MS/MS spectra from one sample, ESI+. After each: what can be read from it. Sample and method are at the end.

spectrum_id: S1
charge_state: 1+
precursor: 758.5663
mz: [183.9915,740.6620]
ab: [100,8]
ann: ["C7H5O4P+•",null]
Ion formula probably C42H81NO8P+. Likely class: Glycerophospholipids. Confidence 0.82. Retention 1187 s.

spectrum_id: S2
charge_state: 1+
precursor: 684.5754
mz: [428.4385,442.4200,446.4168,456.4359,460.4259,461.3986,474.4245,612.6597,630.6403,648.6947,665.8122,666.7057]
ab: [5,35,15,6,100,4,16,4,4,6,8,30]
ann: [null,null,null,null,"C31H56O2+•",null,null,null,null,null,null,null]
The ion is C40H78NO7+. Likely class: Glycerolipids. This scan alone may not settle the call. Confidence 0.98. Retention 1181 s.

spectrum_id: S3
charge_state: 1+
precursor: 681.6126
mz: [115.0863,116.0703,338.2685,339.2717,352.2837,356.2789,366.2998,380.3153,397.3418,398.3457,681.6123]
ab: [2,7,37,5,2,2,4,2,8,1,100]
ann: ["C5H11N2O+","C5H10NO2+","C20H36NO3+",null,"C21H38NO3+","C20H38NO4+","C22H40NO3+","C23H42NO3+","C23H45N2O3+",null,"C41H81N2O5+ (precursor)"]
Ion formula probably C41H81N2O5+. Confidence 0.53. Retention 1183 s.
Chance of each structure for C41H80N2O5 [M+H]+: 0.24 CCCCCCCCCCCCCCCCCC(=O)OC(CCCCCCCCC)CCCCCCCC(=O)NC(CCCN)C(=O)O; 0.11 CCCCCCCCCCCCCCCCCC(=O)OC(CCCCCCCCCCCCCCC)CC(=O)NC(CCCN)C(=O)O; 0.06 5-amino-2-(9-hexadecanoyloxyicosanoylamino)pentanoic acid, CCCCCCCCCCCCCCCC(=O)OC(CCCCCCCCCCC)CCCCCCCC(=O)NC(CCCN)C(=O)O; 0.59 none of these

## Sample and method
Source given for the study: soil microbial community
Instrument: LTQ Orbitrap Velos Pro
Study design: Arid grassland soil was dried at 45 C for 7 days to simulate summer drought, then wet to 19% water content. The soil lipidome was profiled over the first 180 min after wet-up, compared with the dry soil at 0 min.
Sample metadata: material: arid grassland soil; treatment: rewetting with water to 19% gravimetric water; time: 90 min after wet-up; method: LC-MS/MS positive mode, reversed-phase lipidomics
Study: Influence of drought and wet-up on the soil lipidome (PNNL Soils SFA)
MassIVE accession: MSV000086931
